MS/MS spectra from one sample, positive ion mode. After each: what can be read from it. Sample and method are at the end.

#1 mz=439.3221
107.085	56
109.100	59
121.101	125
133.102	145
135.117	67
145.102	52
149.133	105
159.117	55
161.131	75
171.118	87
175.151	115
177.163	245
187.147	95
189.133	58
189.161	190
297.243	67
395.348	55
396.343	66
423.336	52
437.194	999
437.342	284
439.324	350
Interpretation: Tentative composition C29H43O3+. Some main peaks are unassigned, so the spectrum may be mixed. Eluted at 375 s.

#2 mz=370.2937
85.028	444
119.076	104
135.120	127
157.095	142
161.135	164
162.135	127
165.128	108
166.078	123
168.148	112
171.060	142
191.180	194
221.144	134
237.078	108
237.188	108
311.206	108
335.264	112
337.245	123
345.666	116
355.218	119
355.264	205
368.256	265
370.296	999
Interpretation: Tentative composition C21H40NO4+. This scan alone may not settle the call. Eluted at 364 s.

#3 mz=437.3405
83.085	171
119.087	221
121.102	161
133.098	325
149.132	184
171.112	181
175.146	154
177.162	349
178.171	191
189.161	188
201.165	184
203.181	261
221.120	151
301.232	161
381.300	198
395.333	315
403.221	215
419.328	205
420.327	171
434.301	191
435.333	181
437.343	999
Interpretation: Tentative composition C30H45O2+. Some main peaks are unassigned, so the spectrum may be mixed. Eluted at 377 s.

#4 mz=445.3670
93.070	138	C7H9+
133.101	120	C10H13+
145.100	190
161.133	221	C12H17+
173.133	187	C13H17+
177.164	158	C13H21+
187.142	144
189.165	167	C14H21+
193.157	194
203.179	135	C15H23+
205.152	135
219.176	381	C15H23O+
229.196	119	C17H25+
233.193	241
391.338	135	C29H43+ (3 H2O lost)
409.351	381
425.303	142
425.347	142
427.359	999	C29H47O2+ (H2O lost)
428.361	422
443.311	271
443.354	185
Interpretation: Ion C29H49O3+, likely [M+H]+ of C29H48O3; structure open. (p = 0.76). Eluted at 396 s.

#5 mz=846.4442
119.085	213	C9H11+
120.090	26
129.058	24
135.081	125	C9H11O+
281.137	32
295.115	23
337.253	28
355.261	20
369.282	65	C25H37O2+
370.290	24
387.286	81
405.299	95	C25H41O4+
415.211	449	C24H31O6+
416.216	75
417.218	34
432.242	175
433.235	62	C28H33O4+
437.194	999	C26H29O6+
438.197	122
807.999	45
Interpretation: Tentative composition C48H64NO12+. This ion alone may not settle the call. (p = 0.77). Eluted at 369 s.

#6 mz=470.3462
85.029	110	C4H5O2+
95.086	22	C7H11+
119.083	20
133.098	37
135.116	53	C10H15+
137.133	29	C10H17+
139.112	22	C9H15O+
149.134	33	C11H17+
159.117	41	C12H15+
161.132	32	C12H17+
185.134	45	C14H17+
187.152	41
189.092	23	C12H13O2+
203.171	21
219.139	28	C14H19O2+
277.217	109	C18H29O2+ (C8H19NO4 lost)
345.247	21
361.230	21
380.249	23
453.340	36
455.358	21
470.347	999	C26H48NO6+ precursor
Interpretation: Tentative composition C26H48NO6+. This scan alone may not settle the call. (p = 0.87). Eluted at 393 s.

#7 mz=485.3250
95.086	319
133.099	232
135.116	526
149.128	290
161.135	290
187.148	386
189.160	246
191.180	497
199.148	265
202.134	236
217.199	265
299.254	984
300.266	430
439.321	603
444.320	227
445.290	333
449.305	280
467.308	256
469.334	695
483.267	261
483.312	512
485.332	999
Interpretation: Losses from the precursor: 2 H2O to 449.305, CH2O2 to 439.321. Low-mass fragments fit 149.128 C6H17N2O2+, 95.086 C7H11+. Eluted at 379 s.

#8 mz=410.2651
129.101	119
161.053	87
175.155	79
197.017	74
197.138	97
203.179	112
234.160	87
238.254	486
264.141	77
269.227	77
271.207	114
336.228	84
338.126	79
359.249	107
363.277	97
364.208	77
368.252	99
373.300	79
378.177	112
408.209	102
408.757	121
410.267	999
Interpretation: Tentative composition C19H41NO6P+. This scan alone may not settle the call. Eluted at 394 s.

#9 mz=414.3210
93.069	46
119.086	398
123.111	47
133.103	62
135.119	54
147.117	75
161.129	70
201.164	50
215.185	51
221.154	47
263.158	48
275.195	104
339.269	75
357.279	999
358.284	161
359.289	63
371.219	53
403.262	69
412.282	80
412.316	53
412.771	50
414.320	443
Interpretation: Tentative composition C23H44NO5+. This scan alone may not settle the call. Some main peaks are unassigned, so the spectrum may be mixed. Eluted at 383 s.

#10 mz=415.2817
119.085	478	C9H11+
120.094	66
121.100	47
135.079	87	C7H12NaO+
135.119	118
145.098	48
149.138	47
175.152	47
205.159	48	C14H21O+
257.226	49
259.164	53
337.252	79
355.264	221	C24H35O2+ (H5NaO2 lost)
356.268	76
357.278	438
358.281	67
373.273	195	C22H38NaO3+ (C2H2O lost)
374.279	47
413.182	49
413.266	955
413.335	54
415.280	999	C24H40NaO4+ precursor
Interpretation: Ion C24H40NaO4+, likely [M+Na]+ of C24H40O4; structure open. (p = 0.85). Eluted at 389 s.
Possible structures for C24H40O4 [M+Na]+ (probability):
- 7% Deoxycholic acid, CC(CCC(=O)O)C1CCC2C3CCC4CC(O)CCC4(C)C3CC(O)C12C
- 4% ChenoDeoxyCholic acid, CC(CCC(=O)O)C1CCC2C3C(O)CC4CC(O)CCC4(C)C3CCC12C
- 89% something else

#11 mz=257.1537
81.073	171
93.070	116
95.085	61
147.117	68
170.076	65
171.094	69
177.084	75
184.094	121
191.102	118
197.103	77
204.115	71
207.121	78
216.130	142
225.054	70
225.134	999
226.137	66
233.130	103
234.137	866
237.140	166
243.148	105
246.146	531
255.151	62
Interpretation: Low-mass fragments fit 147.117 C11H15+, 95.085 C7H11+, 93.070 C7H9+. Eluted at 384 s.

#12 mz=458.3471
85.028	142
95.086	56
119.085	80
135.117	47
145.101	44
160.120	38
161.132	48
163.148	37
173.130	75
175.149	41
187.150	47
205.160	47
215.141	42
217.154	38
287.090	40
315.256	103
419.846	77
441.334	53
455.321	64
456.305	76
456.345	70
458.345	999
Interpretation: Low-mass fragments fit 163.148 C12H19+, 161.132 C12H17+, 145.101 C11H13+, 135.117 C10H15+, 95.086 C7H11+, 85.028 C4H5O2+. Eluted at 363 s.

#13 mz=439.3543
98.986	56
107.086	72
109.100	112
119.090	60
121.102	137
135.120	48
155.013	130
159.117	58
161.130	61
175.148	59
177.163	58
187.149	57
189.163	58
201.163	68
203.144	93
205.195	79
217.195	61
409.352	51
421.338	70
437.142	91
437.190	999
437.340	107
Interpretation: The ion is C30H47O2+. This scan alone may not settle the call. Eluted at 373 s.

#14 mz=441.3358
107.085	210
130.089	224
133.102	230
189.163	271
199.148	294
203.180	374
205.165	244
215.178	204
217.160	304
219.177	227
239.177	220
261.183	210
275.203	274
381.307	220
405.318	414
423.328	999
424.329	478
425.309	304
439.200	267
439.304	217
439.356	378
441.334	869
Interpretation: Tentative composition C29H45O3+. Eluted at 363 s.

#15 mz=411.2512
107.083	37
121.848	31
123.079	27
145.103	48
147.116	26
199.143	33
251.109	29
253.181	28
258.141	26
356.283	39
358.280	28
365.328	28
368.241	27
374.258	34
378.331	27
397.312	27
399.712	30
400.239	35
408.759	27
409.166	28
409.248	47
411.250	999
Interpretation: The ion is C24H36NaO4+. This ion alone may not settle the call. Eluted at 362 s.

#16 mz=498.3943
131.087	97
133.100	110	C10H13+
135.118	96	C10H15+
147.115	102
149.132	96	C11H17+
159.117	99	C12H15+
161.132	141	C12H17+
173.130	136
175.147	216	C13H19+
201.164	149	C15H21+
203.178	140
205.159	250	C14H21O+
207.175	192	C14H23O+
215.178	128	C16H23+
219.177	101
233.192	261	C16H25O+
409.348	134	C29H45O+ (C3H7NO2 lost)
421.344	237	C30H45O+ (C2H7NO2 lost)
439.358	357	C30H47O2+ (C2H5NO lost)
440.355	98	C29H46NO2+ (C3H6O lost)
457.369	999	C30H49O3+ (C2H3N lost)
458.369	155
Interpretation: Tentative composition C32H52NO3+. (p = 0.78). Eluted at 372 s.

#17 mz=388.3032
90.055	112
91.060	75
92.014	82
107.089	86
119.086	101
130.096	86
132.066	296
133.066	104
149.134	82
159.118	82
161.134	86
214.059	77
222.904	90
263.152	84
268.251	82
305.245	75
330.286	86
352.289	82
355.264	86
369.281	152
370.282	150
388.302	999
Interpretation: Low-mass fragments fit 161.134 C12H17+, 159.118 C12H15+, 132.066 C5H10NO3+, 119.086 C9H11+, 90.055 C3H8NO2+. Eluted at 378 s.

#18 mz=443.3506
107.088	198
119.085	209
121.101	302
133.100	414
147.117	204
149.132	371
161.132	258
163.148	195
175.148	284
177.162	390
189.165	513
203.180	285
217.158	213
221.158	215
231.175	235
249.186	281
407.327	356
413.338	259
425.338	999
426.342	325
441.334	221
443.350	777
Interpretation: The ion is C29H47O3+. Eluted at 383 s.

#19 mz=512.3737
119.087	74	C9H11+
133.101	121	C10H13+
147.117	103	C11H15+
159.116	82	C12H15+
161.133	99	C12H17+
175.149	168	C13H19+
177.164	97	C13H21+
187.150	119	C14H19+
189.166	73
193.160	79	C13H21O+
201.162	79	C15H21+
205.160	171	C14H21O+
215.179	111	C16H23+
219.177	84
233.191	90	C16H25O+
407.329	69	C29H43O+ (C3H7NO3 lost)
435.329	87	C30H43O2+ (C2H7NO2 lost)
453.338	325	C30H45O3+ (C2H5NO lost)
454.337	136
471.346	999	C30H47O4+ (C2H3N lost)
472.350	262
473.352	77
Interpretation: Tentative composition C32H50NO4+. This ion alone may not settle the call. (p = 0.78). Eluted at 363 s.

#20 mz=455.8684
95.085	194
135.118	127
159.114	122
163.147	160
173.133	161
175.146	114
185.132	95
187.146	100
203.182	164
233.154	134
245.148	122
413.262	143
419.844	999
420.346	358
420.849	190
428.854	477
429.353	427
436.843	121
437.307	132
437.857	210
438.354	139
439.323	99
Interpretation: Losses from the precursor: H2O to 437.857. Low-mass fragments fit 173.133 C13H17+, 135.118 C10H15+. Eluted at 361 s.

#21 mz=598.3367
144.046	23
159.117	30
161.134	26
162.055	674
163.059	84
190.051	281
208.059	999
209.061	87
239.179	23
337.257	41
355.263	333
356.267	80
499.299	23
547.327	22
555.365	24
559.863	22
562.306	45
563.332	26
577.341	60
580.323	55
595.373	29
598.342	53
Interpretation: Candidate ion formulas, none certain: C27H53NO11P+ (83% of fragment height). Top candidate: [M+H]+ of C27H52NO11P. Under C27H53NO11P+: fragment formulas: 580.323 C27H51NO10P+, 337.257 C17H37O6+, 208.059 C10H10NO4+, 190.051 C10H8NO3+, 162.055 C9H8NO2+. Eluted at 371 s.

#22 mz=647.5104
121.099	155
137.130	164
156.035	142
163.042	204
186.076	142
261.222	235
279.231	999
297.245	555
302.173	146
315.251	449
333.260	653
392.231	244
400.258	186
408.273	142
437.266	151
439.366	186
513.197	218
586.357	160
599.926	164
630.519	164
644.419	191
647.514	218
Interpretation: Tentative composition C36H71O9+. Eluted at 393 s.

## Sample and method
Organism: Mus musculus
Instrument: maXis
Material: cecum
Study: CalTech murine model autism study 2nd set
Keywords: mouse, autism, fecal, brain, placenta, intestine
Repository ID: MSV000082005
